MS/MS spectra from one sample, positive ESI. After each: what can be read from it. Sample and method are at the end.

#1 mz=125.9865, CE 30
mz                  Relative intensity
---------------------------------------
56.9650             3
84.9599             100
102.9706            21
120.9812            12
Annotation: Reads as calcium adduct ion (CaC3H4NO2+). Confidence 0.65. It comes off at 11.9 min.

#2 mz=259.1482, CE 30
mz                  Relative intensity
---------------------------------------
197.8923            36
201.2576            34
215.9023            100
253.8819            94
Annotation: Reads as inorganic or metal-containing ion. This scan alone may not settle the call. Confidence 0.78. It comes off at 11.9 min.

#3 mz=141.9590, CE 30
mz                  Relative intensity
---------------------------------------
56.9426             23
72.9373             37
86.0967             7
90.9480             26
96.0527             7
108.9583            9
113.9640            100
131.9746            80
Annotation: Reads as inorganic or metal-containing ion. Confidence 0.80. It comes off at 11.9 min.

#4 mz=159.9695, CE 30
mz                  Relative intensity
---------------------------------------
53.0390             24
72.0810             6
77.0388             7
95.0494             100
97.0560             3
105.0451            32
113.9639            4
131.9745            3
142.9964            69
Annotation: Unassigned. It comes off at 11.9 min.

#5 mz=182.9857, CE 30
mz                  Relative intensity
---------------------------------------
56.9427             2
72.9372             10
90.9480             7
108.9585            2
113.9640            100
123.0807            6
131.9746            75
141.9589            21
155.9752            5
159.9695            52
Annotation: Reads as inorganic or metal-containing ion. Confidence 0.80. It comes off at 11.9 min.

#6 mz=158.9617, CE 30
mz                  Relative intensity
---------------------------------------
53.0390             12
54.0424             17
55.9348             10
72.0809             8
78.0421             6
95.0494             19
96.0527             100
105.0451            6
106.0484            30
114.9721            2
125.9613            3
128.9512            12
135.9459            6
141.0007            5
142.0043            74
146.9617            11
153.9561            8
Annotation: Unassigned. The spectrum may be mixed. It comes off at 11.9 min.

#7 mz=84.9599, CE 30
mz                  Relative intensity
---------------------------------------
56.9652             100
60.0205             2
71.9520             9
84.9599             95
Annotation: Reads as inorganic or metal-containing ion. This scan alone may not settle the call. Confidence 0.78. It comes off at 11.9 min.

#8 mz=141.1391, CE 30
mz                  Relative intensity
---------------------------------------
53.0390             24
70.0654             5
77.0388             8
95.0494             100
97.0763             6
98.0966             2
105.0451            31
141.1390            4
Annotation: C8H17N2+; most likely C8H16N2 as [M+H]+. No structure assigned. Some main peaks are unassigned, so the spectrum may be mixed. The spectrum may be mixed. It comes off at 11.9 min.

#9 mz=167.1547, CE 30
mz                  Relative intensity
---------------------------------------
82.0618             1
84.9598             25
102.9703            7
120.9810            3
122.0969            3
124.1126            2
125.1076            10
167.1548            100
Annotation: The ion is C10H19N2+. This scan alone may not settle the call. It comes off at 11.9 min.

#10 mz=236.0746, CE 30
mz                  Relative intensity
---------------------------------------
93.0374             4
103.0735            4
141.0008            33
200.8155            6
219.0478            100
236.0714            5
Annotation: Tentative composition C12H14NO2S+. Confidence 0.88. It comes off at 11.9 min.
Fragment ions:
93.0374 C3H9OS+
141.0008 C6H5O2S+ loss of C6H9N
219.0478 C12H11O2S+ loss of NH3

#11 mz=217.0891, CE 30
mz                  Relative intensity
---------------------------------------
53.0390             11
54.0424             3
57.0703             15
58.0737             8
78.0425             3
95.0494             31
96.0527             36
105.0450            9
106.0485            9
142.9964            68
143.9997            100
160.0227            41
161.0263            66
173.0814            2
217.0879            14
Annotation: Reads as magnesium adduct ion (MgC4H16N3O4Na+). Confidence 0.55. It comes off at 11.9 min.

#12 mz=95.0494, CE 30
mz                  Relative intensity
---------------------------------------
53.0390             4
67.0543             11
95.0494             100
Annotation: C6H7O+; most likely C6H6O as [M+H]+. No structure assigned. Confidence 0.86. It comes off at 12.0 min.
Structure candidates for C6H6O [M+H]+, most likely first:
Phenol, Oc1ccccc1 (41%)
bicyclo[2.2.0]hex-5-en-2-one, O=C1CC2C=CC12 (4%)
something else (55%)
Fragment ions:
53.0390 C4H5+ loss of C2H2O
67.0543 C5H7+ loss of CO
95.0494 precursor

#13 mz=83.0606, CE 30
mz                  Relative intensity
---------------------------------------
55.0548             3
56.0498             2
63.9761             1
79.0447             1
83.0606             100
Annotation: C4H7N2+; most likely C4H6N2 as [M+H]+. No structure assigned. It comes off at 12.0 min.

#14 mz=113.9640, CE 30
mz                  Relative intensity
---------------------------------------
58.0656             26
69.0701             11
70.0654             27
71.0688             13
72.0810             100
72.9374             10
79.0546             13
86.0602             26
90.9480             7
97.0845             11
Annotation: No confident match or formula. The spectrum may be mixed. It comes off at 12.0 min.

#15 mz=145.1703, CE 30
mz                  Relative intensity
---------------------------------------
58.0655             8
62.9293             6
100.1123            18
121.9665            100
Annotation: Tentative composition C8H21N2+. Some main peaks are unassigned, so the spectrum may be mixed. The spectrum may be mixed. It comes off at 12.0 min.

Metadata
Mass spectrometer: Thermo Q Exactive Plus Orbitrap
Method: HILIC, positive mode
Run type: pooled QC
Sample: material: Jejunum
Dataset: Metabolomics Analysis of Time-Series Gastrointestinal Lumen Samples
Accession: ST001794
